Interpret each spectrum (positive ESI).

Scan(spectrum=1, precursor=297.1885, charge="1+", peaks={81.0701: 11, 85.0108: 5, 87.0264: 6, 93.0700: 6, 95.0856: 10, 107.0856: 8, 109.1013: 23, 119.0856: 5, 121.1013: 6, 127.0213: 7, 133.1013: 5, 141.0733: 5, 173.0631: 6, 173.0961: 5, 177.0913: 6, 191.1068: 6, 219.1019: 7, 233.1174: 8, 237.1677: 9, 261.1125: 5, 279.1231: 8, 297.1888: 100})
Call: Tentative formulas, best first: C17H29O2S+ 0.45. Precursor loses C2H4O2 to 237.1677. By mass alone: 133.1013 C10H13+, 121.1013 C9H13+, 119.0856 C9H11+, 109.1013 C8H13+, 107.0856 C8H11+, 95.0856 C7H11+, 93.0700 C7H9+, 81.0701 C6H9+. tR 5.3 min.

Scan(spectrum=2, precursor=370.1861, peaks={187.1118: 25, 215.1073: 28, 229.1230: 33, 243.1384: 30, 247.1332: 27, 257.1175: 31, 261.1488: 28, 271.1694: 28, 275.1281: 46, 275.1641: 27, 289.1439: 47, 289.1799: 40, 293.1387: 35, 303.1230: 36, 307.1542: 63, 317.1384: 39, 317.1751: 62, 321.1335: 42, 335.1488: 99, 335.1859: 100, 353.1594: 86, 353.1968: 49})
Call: Likely formula C18H24O7 ([M+NH4]+, ion C18H28NO7+). Estimated probability 0.97. tR 7.0 min.

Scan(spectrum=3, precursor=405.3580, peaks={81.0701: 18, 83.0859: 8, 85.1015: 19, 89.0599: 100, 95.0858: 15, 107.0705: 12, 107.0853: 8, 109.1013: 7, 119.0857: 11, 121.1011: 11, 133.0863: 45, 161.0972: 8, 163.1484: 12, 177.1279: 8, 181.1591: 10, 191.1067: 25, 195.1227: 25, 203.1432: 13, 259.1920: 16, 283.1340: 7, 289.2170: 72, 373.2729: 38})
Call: Likely formula C23H48O5 ([M+H]+, ion C23H49O5+). Estimated probability 0.81. tR 11.7 min.
Chance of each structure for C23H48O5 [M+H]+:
2-[2-[2-(2-pentadecoxyethoxy)ethoxy]ethoxy]ethanol, CCCCCCCCCCCCCCCOCCOCCOCCOCCO (0.44)
CC(C)CCCC(C)CCCC(C)CCOCCOCCOCCOCCO (0.06)
not listed (0.50)

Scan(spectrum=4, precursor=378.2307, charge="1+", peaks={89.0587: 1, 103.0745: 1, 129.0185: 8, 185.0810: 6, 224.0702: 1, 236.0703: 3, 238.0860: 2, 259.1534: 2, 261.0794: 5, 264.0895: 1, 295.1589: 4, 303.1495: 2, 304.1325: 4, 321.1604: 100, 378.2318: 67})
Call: Tentative formulas, best first: C18H36NO5S+ 0.20. By mass alone: 129.0185 C5H5O4+. tR 11.9 min.

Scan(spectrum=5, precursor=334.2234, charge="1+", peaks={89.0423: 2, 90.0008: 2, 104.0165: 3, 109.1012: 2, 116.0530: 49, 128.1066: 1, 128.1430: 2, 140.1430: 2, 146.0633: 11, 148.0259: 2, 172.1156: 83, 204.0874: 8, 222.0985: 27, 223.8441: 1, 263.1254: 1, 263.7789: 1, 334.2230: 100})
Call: Tentative formulas, best first: C17H36NOS2+ 0.29. tR 12.4 min.

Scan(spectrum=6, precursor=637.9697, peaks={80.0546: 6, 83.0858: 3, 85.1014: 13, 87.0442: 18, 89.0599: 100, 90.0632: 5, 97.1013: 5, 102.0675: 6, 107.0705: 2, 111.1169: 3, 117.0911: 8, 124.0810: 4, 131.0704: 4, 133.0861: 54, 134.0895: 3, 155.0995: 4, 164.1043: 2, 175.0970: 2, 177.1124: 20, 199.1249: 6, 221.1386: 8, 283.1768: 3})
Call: By mass alone: 133.0861 C6H13O3+, 117.0911 C6H13O2+, 89.0599 C4H9O2+, 87.0442 C4H7O2+, 85.1014 C6H13+. Often a marker: 133.0861 (polyethylene glycol unit), 89.0599 (polyethylene glycol unit); isomers are possible. tR 12.7 min.

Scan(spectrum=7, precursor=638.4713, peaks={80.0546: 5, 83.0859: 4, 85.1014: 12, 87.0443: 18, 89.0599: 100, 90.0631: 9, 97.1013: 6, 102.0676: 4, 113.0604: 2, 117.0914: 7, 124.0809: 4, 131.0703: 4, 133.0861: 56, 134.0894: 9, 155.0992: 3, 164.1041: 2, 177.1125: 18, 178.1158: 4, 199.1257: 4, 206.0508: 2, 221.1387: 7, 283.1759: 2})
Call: By mass alone: 133.0861 C6H13O3+, 117.0914 C6H13O2+, 97.1013 C7H13+, 89.0599 C4H9O2+, 87.0443 C4H7O2+, 85.1014 C6H13+. Often a marker: 133.0861 (polyethylene glycol unit), 89.0599 (polyethylene glycol unit); isomers are possible. tR 12.7 min.

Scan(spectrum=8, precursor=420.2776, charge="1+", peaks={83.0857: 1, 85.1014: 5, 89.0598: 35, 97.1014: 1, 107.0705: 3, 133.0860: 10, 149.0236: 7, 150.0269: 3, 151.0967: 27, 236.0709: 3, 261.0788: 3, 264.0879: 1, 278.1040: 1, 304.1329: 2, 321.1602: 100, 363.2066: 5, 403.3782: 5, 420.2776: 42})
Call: Tentative formulas, best first: C21H42NO5S+ 0.27. By mass alone: 151.0967 C6H15O4+, 133.0860 C6H13O3+, 89.0598 C4H9O2+. Often a marker: 89.0598 (polyethylene glycol unit); isomers are possible. tR 12.8 min.

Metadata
Source given for the study: environmental samples
Instrument: Q Exactive
Study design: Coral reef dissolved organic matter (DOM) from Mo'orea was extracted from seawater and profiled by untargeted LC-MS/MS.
Method: Q Exactive LC-MS/MS, PPL extract
Material: seawater DOM (PPL extract)
Setting: coral reef, Mo'orea
Project: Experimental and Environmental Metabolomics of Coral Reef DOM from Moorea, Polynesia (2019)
